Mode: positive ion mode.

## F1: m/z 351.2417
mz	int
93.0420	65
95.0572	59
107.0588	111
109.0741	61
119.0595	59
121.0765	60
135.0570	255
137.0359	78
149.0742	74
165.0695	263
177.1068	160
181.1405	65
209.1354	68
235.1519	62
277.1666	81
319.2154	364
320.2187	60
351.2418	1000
Tentative composition C23H31N2O+. This scan alone may not settle the call. Elutes at 322 s.

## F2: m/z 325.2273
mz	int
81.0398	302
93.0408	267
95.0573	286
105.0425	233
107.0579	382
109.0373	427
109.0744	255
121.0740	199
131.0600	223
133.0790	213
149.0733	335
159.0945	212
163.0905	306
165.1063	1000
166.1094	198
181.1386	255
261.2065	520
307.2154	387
Mass differences fit H2O to 307.2154. Low-mass fragments fit 131.0600 C8H7N2+. No formula scored well. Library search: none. Elutes at 296 s.

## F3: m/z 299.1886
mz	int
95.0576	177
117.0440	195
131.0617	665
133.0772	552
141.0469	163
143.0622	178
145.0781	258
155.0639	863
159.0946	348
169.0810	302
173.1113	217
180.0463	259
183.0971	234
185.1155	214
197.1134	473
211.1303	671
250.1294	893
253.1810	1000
No formula scored well. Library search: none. Elutes at 289 s.

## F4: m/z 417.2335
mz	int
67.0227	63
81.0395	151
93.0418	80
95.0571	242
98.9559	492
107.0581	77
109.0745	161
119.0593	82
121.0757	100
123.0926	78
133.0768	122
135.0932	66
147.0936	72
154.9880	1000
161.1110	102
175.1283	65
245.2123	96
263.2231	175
Low-mass fragments fit 121.0757 C7H9N2+. No formula scored well. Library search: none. Elutes at 304 s.

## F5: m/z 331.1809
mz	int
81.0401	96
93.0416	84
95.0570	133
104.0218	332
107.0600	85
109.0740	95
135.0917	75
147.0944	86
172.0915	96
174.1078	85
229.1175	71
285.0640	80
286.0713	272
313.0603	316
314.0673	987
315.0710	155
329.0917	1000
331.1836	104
Low-mass fragments fit 135.0917 C8H11N2+, 107.0600 C6H7N2+. No formula scored well. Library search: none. Elutes at 278 s.

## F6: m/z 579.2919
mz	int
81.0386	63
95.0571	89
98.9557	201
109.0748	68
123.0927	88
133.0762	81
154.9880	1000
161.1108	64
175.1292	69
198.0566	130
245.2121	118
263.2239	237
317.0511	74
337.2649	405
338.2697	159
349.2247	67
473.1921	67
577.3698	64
Low-mass fragments fit 133.0762 C8H9N2+. No formula scored well. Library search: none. Elutes at 281 s.

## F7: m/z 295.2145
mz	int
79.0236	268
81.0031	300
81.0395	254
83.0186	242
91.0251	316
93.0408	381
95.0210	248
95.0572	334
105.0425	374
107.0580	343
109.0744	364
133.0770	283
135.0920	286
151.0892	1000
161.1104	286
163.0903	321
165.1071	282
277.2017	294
Low-mass fragments fit 135.0920 C8H11N2+. No formula scored well. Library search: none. Elutes at 311 s.

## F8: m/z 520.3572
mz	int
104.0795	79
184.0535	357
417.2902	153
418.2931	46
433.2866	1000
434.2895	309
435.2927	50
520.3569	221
Formula candidates: C29H50N3O3S+, score 0.19. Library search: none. Elutes at 311 s.

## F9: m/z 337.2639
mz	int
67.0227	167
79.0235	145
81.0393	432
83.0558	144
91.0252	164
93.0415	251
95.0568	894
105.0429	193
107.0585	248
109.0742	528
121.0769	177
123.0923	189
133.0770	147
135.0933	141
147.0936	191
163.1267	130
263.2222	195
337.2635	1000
Low-mass fragments fit 123.0923 C7H11N2+. No formula scored well. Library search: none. Elutes at 300 s.

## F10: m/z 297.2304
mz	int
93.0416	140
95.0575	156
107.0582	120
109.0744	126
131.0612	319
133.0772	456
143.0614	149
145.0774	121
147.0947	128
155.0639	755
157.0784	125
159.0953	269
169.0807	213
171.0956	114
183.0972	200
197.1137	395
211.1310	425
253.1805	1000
No formula scored well. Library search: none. Elutes at 278 s.

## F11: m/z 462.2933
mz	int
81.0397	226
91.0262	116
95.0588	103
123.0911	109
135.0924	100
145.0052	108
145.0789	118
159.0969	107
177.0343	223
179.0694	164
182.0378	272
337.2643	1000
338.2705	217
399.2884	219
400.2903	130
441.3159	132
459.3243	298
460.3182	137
Low-mass fragments fit 123.0911 C7H11N2+. No formula scored well. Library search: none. Elutes at 286 s.

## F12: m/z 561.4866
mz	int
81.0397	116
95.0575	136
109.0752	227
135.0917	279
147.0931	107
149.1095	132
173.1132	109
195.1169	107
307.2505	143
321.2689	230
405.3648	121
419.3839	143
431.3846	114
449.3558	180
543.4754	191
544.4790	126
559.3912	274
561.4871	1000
Mass differences fit H2O to 543.4754. Low-mass fragments fit 135.0917 C8H11N2+, 109.0752 C6H9N2+. No formula scored well. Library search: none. Elutes at 314 s.

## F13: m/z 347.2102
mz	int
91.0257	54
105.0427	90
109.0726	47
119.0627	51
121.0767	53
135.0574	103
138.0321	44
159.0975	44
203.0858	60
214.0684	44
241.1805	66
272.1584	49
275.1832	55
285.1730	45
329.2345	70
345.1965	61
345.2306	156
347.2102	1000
No formula scored well. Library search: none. Elutes at 296 s.

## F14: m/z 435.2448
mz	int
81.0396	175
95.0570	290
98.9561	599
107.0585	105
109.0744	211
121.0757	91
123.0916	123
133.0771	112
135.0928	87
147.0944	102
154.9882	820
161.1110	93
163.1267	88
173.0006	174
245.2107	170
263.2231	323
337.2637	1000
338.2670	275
Low-mass fragments fit 123.0916 C7H11N2+, 121.0757 C7H9N2+. No formula scored well. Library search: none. Elutes at 304 s.

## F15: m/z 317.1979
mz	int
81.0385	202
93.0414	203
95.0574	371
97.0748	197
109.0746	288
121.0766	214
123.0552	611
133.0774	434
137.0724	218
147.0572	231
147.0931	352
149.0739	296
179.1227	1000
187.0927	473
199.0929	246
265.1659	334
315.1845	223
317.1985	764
No formula scored well. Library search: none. Elutes at 310 s.

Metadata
Study organism: Several mushrooms species
Mass spectrometer: impact HD
Setting: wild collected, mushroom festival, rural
Material: mushroom fruiting body tissue
Extract: methanol
Dataset: Mount Pisgah Mushrooms 2019 Samples
